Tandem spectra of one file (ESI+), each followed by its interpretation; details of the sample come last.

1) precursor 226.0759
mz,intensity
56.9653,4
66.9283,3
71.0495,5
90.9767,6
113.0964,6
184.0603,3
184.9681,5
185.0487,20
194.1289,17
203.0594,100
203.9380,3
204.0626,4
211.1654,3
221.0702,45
Likely metal adduct ion. RT 1.9 min.

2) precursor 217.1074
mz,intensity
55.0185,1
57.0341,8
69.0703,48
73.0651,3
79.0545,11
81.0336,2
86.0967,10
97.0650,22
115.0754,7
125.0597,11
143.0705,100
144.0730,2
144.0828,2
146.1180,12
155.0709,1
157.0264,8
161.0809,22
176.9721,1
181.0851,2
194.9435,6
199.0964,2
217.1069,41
Ion formula probably C10H17O5+. RT 2.0 min.

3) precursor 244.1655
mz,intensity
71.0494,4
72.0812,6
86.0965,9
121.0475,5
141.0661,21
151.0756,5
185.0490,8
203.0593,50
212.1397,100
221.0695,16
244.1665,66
Neutral losses: CH4O to 212.1397. Ion formula probably C11H22N3O3+. Another ion of the same compound would help confirm this. RT 1.9 min.

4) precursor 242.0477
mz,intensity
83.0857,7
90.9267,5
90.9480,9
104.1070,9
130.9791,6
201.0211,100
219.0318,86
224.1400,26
By mass alone: 83.0857 C6H11+. No confident formula. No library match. RT 1.9 min.

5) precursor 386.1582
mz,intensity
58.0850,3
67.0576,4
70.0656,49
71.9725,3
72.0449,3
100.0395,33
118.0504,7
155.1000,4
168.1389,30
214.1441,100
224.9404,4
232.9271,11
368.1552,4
Likely formula C14H28NO9P ([M+H]+, ion C14H29NO9P+). RT 1.2 min.
Possible structures for C14H28NO9P [M+H]+ (probability): CCCCCCCC(=O)NC(COP(=O)(O)OCC(O)CO)C(=O)O (in silico) 15%; not listed 85%

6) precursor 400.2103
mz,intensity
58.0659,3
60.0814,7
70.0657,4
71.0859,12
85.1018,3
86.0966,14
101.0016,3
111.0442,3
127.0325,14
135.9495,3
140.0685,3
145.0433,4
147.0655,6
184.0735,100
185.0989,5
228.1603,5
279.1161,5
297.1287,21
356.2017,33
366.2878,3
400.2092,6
By mass alone: 86.0966 C5H12N+, 71.0859 C5H11+, 60.0814 C3H10N+. No confident formula. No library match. RT 2.0 min.

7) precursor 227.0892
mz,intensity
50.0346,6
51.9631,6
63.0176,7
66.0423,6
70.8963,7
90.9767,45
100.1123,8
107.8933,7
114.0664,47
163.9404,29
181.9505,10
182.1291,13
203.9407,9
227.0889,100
Composition C9H16NaO5+; not identified further. Another ion of the same compound would help confirm this. RT 1.4 min.

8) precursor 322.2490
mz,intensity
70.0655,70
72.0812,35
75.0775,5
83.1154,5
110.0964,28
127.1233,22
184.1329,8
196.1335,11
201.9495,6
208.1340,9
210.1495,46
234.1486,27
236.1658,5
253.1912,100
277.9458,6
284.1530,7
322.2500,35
By mass alone: 127.1233 C7H15N2+, 110.0964 C7H12N+, 72.0812 C4H10N+, 70.0655 C4H8N+. Possible markers: 70.0655 (proline immonium). Ranked ion formulas (unconfirmed): C18H32N3O2+, score 0.87. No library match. RT 1.9 min.

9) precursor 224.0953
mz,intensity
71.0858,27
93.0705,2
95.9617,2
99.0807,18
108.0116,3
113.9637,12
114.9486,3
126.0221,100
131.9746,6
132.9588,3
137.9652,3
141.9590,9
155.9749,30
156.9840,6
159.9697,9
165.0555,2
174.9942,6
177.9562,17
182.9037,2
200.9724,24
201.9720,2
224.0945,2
Ion formula probably C8H18NO4S+. This spectrum alone may not be enough to confirm it. RT 1.7 min.

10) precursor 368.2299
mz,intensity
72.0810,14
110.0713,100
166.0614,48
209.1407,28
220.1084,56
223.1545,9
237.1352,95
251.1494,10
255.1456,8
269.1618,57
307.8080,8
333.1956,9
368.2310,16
[M+H]+ of C17H29N5O4; a weak lead is CC(C)CC(NC(=O)C(Cc1cnc[nH]1)NC(=O)C(N)C(C)C)C(=O)O or something close to it. Class: Polypeptides. RT 1.2 min.
Possible structures for C17H29N5O4 [M+H]+ (probability): CCC(C)C(NC(=O)C(Cc1cnc[nH]1)NC(=O)C(N)C(C)C)C(=O)O 12%; CC(C)CC(NC(=O)C(Cc1cnc[nH]1)NC(=O)C(N)C(C)C)C(=O)O 12%; not listed 76%

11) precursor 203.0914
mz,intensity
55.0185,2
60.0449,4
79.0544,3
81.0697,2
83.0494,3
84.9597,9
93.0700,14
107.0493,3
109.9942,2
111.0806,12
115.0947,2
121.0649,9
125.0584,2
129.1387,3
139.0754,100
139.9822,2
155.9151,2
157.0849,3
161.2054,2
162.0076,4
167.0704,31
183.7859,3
Neutral losses: 2 H2O to 167.0704, CH2O2 + H2O to 139.0754. Ion formula probably C9H15O5+. RT 1.6 min.

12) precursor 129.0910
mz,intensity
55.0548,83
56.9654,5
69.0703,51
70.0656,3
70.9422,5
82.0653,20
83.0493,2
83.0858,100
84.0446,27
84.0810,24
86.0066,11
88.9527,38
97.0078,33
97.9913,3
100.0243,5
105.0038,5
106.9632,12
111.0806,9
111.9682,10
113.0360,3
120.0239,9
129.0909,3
Neutral losses: CH2O2 to 83.0858, C2H4O2 to 69.0703. By mass alone: 84.0810 C5H10N+, 84.0446 C4H6NO+, 83.0858 C6H11+, 69.0703 C5H9+, 55.0548 C4H7+. Possible markers: 84.0810 (lysine or pipecolate immonium), 84.0446 (glutamate or glutamine fragment). No confident formula. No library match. RT 1.9 min.

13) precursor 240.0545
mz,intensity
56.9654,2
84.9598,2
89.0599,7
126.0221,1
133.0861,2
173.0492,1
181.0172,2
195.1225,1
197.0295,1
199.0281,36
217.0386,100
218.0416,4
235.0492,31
Likely metal adduct ion. RT 1.7 min.

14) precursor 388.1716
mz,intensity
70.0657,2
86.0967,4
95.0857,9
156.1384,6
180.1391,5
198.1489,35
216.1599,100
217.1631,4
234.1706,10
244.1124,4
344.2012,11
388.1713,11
By mass alone: 156.1384 C9H18NO+, 95.0857 C7H11+. Ranked ion formulas (unconfirmed): C17H30N3O3S2+, score 0.21. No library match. RT 1.9 min.

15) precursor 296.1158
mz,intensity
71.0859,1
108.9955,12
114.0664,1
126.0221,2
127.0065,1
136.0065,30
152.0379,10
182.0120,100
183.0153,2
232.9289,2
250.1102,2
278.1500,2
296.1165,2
Likely formula C11H21NO6S ([M+H]+, ion C11H22NO6S+). Class: Carboxylic acids and derivatives. RT 1.5 min.
Possible structures for C11H21NO6S [M+H]+ (probability): CCCCCC(=O)CC(NCCS(=O)(=O)O)C(=O)O (in silico) 19%; not listed 81%

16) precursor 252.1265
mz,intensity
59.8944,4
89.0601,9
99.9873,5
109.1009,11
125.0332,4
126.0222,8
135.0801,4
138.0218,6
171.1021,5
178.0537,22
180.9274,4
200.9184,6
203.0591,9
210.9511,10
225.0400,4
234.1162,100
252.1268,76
Neutral losses: H2O to 234.1162. By mass alone: 109.1009 C8H13+, 89.0601 C4H9O2+. Ranked ion formulas (unconfirmed): C10H22NO4S+, score 0.78. Top candidate: [M+H]+ of C10H21NO4S. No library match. RT 1.8 min.

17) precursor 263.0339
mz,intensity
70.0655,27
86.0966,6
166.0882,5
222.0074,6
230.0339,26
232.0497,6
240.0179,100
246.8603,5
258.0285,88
By mass alone: 70.0655 C4H8N+. Possible markers: 70.0655 (proline immonium). No confident formula. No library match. RT 1.2 min.

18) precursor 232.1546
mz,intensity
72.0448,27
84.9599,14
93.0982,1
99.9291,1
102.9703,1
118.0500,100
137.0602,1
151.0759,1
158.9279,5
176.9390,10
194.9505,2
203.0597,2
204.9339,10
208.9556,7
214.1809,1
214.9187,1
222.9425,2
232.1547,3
Composition C11H22NO4+; not identified further. Class: Fatty Acyls. A better scan would help confirm this. RT 1.8 min.

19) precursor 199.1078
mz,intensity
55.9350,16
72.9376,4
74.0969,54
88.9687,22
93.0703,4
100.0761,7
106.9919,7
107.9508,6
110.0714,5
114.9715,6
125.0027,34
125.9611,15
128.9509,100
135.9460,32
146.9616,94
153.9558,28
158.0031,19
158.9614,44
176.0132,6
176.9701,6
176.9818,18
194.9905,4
By mass alone: 100.0761 C5H10NO+, 74.0969 C4H12N+. No confident formula. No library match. RT 2.0 min.

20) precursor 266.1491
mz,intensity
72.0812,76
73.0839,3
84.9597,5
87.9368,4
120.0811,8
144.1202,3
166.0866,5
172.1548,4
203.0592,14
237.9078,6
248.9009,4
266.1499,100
By mass alone: 120.0811 C8H10N+, 72.0812 C4H10N+. Ranked ion formulas (unconfirmed): C13H20N3O3+, score 0.14. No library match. RT 1.9 min.

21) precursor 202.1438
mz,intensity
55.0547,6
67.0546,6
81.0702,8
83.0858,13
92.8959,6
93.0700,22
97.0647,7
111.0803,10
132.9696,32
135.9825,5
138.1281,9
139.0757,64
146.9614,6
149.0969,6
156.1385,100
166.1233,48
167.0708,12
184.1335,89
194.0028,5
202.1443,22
Neutral losses: H2O to 184.1335, 2 H2O to 166.1233, CH2O2 to 156.1385, C3H9NO2 to 111.0803. Ion formula probably C10H20NO3+. This spectrum alone may not be enough to confirm it. RT 1.7 min.
Possible structures for C10H19NO3 [M+H]+ (probability): 8-(dimethylamino)-8-oxooctanoic acid, CN(C)C(=O)CCCCCCC(=O)O (in silico) 14%; not listed 86%

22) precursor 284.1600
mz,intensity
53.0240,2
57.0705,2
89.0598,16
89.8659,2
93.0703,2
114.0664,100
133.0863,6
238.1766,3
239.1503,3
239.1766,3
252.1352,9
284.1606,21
By mass alone: 133.0863 C6H13O3+, 89.0598 C4H9O2+. Possible markers: 89.0598 (polyethylene glycol unit). Ranked ion formulas (unconfirmed): C13H22N3O4+, score 0.89. Top candidate: [M+H]+ of C13H21N3O4. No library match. RT 2.0 min.
